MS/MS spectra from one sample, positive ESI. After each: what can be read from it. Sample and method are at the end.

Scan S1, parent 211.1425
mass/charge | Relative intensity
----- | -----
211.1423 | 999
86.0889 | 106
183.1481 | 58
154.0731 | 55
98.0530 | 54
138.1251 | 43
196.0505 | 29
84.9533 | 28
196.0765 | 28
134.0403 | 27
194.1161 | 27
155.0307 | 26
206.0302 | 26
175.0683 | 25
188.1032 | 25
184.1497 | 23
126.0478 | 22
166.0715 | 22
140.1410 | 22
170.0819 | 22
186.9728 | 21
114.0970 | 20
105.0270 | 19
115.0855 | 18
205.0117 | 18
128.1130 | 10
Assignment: Ion formula C11H19N2O2+; adduct and structure open. A better scan would help confirm this. RT 223 s.

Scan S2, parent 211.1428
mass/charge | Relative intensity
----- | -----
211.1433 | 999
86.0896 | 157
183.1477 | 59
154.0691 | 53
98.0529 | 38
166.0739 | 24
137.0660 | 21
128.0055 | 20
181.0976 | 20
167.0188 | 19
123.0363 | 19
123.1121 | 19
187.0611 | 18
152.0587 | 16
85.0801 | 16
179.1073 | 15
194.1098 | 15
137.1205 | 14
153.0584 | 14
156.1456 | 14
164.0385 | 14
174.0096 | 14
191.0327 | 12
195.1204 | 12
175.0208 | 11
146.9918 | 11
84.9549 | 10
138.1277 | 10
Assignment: Ion formula C11H19N2O2+; adduct and structure open. A better scan would help confirm this. RT 225 s.

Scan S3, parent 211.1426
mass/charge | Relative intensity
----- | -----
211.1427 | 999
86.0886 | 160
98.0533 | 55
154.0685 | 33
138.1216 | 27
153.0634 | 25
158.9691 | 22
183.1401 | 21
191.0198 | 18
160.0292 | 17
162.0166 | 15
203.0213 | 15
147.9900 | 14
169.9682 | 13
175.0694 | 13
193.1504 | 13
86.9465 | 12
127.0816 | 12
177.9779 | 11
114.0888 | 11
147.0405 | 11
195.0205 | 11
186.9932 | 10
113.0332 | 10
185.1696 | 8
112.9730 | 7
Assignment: Ion formula C11H19N2O2+; adduct and structure open. A better scan would help confirm this. RT 227 s.

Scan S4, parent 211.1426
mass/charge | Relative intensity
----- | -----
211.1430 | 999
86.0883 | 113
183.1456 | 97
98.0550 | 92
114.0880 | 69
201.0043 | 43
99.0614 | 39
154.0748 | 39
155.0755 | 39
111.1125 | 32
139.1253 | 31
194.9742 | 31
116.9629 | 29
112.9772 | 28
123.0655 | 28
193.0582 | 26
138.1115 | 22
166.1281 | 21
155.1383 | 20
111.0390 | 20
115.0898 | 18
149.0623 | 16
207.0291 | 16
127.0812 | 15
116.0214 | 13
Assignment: Ion formula C11H19N2O2+; adduct and structure open. A better scan would help confirm this. RT 230 s.

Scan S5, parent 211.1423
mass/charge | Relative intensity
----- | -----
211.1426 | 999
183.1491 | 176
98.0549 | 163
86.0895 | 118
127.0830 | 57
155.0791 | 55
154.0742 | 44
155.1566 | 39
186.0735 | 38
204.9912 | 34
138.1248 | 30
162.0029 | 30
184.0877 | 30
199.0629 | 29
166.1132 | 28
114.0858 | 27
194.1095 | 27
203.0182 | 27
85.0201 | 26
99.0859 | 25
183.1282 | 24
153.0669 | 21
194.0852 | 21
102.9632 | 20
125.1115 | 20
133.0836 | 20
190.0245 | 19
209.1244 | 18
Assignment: Ion formula C11H19N2O2+; adduct and structure open. A better scan would help confirm this. RT 232 s.

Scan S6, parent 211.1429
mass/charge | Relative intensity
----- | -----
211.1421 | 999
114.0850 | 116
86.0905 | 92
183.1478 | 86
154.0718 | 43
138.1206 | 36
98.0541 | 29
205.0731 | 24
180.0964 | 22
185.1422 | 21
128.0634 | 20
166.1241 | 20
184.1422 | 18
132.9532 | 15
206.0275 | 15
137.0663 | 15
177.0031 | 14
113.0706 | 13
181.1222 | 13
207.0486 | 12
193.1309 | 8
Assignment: Ion formula C11H19N2O2+; adduct and structure open. A better scan would help confirm this. RT 233 s.

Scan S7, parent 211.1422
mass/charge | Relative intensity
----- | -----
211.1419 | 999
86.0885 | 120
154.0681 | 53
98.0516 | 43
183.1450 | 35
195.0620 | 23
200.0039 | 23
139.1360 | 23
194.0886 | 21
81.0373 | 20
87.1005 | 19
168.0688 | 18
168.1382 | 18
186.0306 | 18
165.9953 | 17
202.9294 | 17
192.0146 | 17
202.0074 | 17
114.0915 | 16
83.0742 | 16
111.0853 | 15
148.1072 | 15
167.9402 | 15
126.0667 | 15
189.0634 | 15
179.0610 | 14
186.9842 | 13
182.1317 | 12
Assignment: Ion formula C11H19N2O2+; adduct and structure open. A better scan would help confirm this. RT 235 s.

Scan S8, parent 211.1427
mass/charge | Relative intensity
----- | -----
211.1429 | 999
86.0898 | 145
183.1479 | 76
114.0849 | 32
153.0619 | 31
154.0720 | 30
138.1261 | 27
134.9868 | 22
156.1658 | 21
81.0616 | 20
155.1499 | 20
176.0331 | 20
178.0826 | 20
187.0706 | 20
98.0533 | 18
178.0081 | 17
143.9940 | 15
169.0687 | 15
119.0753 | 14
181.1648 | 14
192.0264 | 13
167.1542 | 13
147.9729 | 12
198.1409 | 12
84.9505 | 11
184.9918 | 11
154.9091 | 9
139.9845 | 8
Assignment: Ion formula C11H19N2O2+; adduct and structure open. A better scan would help confirm this. RT 237 s.

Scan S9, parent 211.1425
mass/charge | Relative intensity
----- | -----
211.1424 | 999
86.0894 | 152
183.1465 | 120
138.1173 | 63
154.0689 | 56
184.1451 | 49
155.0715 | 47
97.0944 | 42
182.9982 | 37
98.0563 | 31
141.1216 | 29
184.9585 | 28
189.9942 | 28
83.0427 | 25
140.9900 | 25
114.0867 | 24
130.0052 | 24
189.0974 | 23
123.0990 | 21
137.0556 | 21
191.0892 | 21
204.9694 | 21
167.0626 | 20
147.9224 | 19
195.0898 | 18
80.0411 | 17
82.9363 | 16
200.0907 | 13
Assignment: Ion formula C11H19N2O2+; adduct and structure open. A better scan would help confirm this. RT 238 s.

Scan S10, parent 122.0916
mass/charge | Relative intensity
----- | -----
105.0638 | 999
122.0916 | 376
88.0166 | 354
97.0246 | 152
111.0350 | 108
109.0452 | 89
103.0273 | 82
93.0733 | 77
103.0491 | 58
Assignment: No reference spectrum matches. No formula scored well. Losses from the precursor: NH3 to 105.0638. RT 240 s.

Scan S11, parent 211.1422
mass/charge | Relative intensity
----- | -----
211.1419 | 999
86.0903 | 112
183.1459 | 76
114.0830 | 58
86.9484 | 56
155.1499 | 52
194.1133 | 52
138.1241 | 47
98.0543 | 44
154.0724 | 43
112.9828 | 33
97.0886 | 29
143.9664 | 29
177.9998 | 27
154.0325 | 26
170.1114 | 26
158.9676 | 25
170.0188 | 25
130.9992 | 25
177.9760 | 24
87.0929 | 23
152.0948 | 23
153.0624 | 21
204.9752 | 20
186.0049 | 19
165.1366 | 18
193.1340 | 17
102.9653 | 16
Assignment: Ion formula C11H19N2O2+; adduct and structure open. A better scan would help confirm this. RT 240 s.

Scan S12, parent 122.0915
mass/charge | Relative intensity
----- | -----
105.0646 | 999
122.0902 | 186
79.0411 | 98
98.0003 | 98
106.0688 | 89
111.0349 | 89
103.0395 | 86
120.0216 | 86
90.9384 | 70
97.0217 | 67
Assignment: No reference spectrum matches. Ranked ion formulas (unconfirmed): C3H12N3O2+ (30% of fragment height). If right, neutral C3H11N3O2, [M+H]+. Losses from the precursor: NH3 to 105.0646. RT 240 s.

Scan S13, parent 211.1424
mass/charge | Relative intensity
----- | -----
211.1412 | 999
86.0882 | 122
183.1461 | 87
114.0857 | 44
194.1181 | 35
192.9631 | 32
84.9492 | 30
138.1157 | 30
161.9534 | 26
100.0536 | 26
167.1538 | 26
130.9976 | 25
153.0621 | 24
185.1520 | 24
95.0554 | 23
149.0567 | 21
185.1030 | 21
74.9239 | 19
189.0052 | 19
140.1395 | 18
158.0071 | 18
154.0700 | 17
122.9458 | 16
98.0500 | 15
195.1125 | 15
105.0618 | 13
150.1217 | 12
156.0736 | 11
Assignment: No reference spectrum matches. No formula scored well. Losses from the precursor: CO to 183.1461. RT 244 s.

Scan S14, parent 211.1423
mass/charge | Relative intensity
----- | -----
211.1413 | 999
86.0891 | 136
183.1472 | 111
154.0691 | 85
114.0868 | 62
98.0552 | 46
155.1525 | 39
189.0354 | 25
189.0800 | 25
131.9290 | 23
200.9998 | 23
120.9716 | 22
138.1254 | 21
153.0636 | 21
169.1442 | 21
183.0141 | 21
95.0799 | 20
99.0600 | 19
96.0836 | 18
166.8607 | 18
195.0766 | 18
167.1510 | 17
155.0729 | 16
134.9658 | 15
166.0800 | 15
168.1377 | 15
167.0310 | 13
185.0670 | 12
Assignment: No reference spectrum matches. No formula scored well. Losses from the precursor: CO to 183.1472, CO2 to 167.1510. RT 248 s.

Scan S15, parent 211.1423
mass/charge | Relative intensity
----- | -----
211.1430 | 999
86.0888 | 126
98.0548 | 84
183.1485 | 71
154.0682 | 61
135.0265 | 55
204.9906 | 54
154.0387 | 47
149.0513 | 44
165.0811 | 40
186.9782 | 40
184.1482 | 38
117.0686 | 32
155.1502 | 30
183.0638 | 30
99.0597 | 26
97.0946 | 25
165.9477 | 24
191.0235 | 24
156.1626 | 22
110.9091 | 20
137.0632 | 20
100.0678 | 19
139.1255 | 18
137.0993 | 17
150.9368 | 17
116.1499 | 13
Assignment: Ion formula C11H19N2O2+; adduct and structure open. A better scan would help confirm this. RT 249 s.

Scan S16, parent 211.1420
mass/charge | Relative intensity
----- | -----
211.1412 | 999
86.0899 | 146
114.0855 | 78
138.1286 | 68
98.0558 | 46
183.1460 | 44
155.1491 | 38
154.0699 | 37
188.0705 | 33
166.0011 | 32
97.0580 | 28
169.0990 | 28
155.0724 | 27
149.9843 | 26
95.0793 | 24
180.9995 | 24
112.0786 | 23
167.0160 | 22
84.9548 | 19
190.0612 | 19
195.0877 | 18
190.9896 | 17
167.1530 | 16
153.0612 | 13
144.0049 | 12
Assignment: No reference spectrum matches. No formula scored well. Losses from the precursor: CO to 183.1460, CO2 to 167.1530. RT 250 s.

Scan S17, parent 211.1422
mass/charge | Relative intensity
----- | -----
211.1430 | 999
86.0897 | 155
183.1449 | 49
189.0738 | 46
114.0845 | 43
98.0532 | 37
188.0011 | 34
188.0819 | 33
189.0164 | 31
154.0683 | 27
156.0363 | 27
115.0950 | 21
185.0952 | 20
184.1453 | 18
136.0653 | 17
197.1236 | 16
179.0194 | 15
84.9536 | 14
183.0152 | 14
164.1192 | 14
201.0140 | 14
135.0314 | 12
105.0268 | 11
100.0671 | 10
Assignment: Ion formula C11H19N2O2+; adduct and structure open. A better scan would help confirm this. RT 253 s.

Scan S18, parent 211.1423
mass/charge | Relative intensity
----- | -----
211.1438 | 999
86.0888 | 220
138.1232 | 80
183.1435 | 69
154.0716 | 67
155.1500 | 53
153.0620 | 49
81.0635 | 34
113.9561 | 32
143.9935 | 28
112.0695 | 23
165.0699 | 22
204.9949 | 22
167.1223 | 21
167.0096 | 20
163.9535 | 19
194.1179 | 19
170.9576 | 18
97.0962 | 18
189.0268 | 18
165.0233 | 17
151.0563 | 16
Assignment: Ion formula C11H19N2O2+; adduct and structure open. A better scan would help confirm this. RT 255 s.

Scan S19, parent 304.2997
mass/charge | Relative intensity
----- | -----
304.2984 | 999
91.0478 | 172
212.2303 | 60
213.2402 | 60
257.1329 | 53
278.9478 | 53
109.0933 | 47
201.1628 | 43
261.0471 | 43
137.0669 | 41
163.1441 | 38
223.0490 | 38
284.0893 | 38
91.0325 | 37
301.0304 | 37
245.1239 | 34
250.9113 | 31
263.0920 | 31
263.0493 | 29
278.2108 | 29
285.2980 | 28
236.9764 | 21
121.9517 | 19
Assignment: Ion formula C21H38N+; adduct and structure open. A better scan would help confirm this. RT 256 s.

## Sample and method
Mass spectrometer: maXis
Sample metadata: run type: blank; method: C18 reverse phase, positive ESI, maXis Impact HD
Dataset: HMP cultures full set
Accession: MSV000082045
